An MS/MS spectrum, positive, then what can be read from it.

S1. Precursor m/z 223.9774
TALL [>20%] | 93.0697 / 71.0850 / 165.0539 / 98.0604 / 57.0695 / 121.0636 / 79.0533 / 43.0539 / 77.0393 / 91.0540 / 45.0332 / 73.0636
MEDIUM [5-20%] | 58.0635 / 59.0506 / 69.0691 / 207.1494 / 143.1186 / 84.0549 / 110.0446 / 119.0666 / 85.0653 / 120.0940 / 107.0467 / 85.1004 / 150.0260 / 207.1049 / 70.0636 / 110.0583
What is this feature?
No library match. Formula: undetermined. Eluted at 29.4 min.

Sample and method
Species: Mus musculus
Instrument: Agilent 6545 series quadrupole
This injection: mouse group: A; time: day 0; treatment: naive, no treatment; material: feces; strain: C57BL/6
Study: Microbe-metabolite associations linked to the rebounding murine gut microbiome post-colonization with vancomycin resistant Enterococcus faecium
